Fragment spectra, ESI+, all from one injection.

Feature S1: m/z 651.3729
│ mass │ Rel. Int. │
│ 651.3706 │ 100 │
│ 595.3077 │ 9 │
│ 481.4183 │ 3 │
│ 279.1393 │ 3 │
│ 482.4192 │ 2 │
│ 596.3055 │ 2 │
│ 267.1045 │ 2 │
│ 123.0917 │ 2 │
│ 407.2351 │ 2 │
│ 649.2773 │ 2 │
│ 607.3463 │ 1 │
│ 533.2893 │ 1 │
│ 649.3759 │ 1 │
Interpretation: Losses from the precursor: C4H8 to 595.3077. Low-mass fragments fit 123.0917 C7H11N2+. No formula scored well. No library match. Observed at 359 s.

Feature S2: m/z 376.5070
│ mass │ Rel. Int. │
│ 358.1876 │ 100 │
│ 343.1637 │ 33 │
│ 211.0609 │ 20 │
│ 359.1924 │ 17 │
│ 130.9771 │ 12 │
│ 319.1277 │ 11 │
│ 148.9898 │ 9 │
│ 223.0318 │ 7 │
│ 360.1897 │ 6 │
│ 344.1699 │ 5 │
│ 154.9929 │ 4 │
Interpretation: Likely inorganic or metal-containing ion. A better scan would help confirm this. Observed at 275 s.

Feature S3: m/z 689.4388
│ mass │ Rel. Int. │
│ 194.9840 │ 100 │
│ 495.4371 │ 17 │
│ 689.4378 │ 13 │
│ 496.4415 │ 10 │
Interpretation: Best ion formula, uncertain: C34H67NaO10P+. Observed at 351 s.

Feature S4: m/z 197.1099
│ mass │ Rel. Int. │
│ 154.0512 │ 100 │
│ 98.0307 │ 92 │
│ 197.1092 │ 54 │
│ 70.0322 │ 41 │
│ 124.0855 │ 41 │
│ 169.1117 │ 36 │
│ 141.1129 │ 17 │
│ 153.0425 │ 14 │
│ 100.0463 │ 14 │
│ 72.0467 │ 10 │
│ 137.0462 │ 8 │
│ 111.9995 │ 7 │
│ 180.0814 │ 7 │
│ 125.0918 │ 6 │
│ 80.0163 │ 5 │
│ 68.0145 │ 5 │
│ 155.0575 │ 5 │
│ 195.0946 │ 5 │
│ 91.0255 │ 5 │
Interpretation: No formula scored well. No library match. Observed at 304 s.

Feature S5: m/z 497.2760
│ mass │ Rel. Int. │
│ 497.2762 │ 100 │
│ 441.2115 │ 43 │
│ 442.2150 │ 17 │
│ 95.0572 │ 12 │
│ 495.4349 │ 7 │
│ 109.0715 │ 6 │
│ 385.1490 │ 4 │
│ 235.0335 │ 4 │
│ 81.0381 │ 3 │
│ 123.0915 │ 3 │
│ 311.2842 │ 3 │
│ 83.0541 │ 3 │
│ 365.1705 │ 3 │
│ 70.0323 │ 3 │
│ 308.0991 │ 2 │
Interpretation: Losses from the precursor: C4H8 to 441.2115. Best ion formula, uncertain: C26H34N8NaO+. A better scan would help confirm this. Observed at 341 s.

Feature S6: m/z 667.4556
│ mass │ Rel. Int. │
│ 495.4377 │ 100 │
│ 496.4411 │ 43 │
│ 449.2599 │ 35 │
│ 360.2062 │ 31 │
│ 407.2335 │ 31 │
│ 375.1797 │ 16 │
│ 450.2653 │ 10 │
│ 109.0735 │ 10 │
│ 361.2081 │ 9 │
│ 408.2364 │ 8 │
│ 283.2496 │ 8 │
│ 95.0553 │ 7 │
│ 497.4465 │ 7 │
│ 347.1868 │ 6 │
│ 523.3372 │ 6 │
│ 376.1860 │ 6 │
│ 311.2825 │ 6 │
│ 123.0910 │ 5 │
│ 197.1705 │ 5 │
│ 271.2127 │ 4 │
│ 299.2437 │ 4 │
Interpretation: Composition C34H68O10P+; not identified further. A better scan would help confirm this. Observed at 376 s.

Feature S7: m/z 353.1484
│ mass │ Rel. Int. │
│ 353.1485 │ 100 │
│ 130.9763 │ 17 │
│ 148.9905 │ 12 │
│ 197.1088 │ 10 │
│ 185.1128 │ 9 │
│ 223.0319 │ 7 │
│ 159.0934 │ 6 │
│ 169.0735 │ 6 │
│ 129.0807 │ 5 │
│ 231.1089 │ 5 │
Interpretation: Best ion formula, uncertain: C18H22N2NaO4+. A better scan would help confirm this. Observed at 254 s.

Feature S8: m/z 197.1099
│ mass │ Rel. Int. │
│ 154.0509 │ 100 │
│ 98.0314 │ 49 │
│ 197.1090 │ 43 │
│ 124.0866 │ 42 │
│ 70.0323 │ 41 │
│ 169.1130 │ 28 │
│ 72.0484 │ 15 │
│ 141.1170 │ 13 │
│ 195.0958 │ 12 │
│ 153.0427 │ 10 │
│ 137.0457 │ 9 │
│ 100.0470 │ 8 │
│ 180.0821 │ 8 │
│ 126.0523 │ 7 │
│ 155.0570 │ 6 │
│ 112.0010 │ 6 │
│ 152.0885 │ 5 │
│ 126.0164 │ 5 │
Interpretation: No formula scored well. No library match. Observed at 341 s.

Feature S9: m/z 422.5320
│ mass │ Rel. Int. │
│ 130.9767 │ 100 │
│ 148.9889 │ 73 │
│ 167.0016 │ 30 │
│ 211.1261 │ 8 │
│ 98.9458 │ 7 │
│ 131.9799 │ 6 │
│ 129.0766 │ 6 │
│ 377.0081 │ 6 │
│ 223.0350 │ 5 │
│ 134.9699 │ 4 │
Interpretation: Likely inorganic or metal-containing ion. Observed at 244 s.

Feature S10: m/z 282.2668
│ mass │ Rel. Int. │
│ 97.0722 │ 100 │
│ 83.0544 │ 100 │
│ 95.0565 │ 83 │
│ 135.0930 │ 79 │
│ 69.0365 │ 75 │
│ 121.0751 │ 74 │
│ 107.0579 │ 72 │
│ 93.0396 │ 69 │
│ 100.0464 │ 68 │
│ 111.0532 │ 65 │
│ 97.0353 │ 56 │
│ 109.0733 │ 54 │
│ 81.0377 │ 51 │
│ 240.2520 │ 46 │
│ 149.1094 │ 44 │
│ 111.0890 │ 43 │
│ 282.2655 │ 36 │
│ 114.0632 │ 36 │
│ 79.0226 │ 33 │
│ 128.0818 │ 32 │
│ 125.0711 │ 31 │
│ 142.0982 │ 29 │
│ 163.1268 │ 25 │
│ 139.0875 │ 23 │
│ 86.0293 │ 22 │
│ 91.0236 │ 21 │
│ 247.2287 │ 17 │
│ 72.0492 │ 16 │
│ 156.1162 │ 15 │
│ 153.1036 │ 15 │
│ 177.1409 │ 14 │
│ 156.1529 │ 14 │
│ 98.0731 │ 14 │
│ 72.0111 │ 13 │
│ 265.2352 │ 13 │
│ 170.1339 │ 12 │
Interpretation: Losses from the precursor: H2O + NH3 to 247.2287. No formula scored well. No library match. Observed at 358 s.

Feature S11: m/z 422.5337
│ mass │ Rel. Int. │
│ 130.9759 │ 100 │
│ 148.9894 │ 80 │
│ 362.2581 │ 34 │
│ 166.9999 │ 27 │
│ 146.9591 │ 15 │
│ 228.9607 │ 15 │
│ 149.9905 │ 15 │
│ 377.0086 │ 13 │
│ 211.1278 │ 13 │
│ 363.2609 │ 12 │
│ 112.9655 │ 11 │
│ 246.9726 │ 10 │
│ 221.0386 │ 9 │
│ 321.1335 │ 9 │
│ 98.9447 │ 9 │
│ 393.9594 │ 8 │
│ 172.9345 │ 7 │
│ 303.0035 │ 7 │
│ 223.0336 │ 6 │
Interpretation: Likely inorganic or metal-containing ion. A better scan would help confirm this. Observed at 314 s.

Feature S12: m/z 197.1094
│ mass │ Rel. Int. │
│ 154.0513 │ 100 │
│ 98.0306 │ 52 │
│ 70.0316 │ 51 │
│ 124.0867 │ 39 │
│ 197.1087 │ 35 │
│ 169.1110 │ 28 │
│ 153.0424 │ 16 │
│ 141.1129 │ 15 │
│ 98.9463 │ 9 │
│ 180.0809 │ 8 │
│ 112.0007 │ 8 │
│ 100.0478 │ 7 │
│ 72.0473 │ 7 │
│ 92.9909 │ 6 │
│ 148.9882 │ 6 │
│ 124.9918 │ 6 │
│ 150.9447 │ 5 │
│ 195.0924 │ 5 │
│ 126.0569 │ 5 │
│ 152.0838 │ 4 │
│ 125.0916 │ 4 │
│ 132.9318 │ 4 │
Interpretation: No formula scored well. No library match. Observed at 232 s.

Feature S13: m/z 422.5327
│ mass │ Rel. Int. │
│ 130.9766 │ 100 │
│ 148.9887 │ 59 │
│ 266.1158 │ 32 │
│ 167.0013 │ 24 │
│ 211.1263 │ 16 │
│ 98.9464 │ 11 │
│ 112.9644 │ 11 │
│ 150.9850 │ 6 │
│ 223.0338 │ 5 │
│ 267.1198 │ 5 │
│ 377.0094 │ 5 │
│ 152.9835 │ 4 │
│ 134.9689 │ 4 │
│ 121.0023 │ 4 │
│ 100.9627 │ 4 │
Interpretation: Likely inorganic or metal-containing ion. Observed at 279 s.

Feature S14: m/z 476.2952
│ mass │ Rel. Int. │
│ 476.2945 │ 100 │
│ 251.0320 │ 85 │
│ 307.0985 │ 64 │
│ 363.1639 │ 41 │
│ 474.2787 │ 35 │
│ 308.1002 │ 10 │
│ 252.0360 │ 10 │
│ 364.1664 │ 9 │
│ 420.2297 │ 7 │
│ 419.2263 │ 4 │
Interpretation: Formula candidates: C26H42N3O3S+ 0.08. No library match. Observed at 350 s.

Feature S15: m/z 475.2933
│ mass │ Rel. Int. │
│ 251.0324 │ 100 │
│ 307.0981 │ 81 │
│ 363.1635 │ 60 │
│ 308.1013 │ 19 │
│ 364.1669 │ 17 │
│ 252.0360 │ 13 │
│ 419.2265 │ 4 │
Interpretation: Best ion formula, uncertain: C26H35N8O+. This ion alone may not settle the call. Some main peaks are unassigned, so the spectrum may be mixed. Observed at 340 s.

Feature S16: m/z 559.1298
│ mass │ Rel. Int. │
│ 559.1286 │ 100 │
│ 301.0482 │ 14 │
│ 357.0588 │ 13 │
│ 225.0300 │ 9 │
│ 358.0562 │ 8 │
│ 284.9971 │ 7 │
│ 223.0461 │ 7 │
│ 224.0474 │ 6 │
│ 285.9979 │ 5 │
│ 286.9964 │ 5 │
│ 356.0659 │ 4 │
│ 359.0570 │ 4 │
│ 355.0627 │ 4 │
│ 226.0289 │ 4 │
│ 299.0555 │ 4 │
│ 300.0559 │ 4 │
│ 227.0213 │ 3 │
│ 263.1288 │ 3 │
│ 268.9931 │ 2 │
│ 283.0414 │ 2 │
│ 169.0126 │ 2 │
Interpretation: Best ion formula, uncertain: C26H25ClN6NaO3S+. A better scan would help confirm this. Observed at 372 s.
Candidates for C26H25ClN6O3S [M+Na]+, with the chance of each: N#CCCN(C1CCCC1)S(=O)(=O)c1ccc(Nc2ncc3c(n2)-c2ccc(Cl)cc2NC(=O)C3)cc1, p=0.08; [C-]#[N+]CCN(C1CCCC1)S(=O)(=O)c1ccc(Nc2ncc3c(n2)-c2ccc(Cl)cc2NC(=O)C3)cc1, p=0.03; other, p=0.89

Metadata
Organism: Micrococcus sp.
Instrument: impact HD
Study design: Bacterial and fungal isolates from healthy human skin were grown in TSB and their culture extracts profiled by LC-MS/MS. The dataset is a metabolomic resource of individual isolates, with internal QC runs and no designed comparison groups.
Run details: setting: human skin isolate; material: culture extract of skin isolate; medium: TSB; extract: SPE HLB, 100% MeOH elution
Dataset: Human Skin Microbiome Isolates
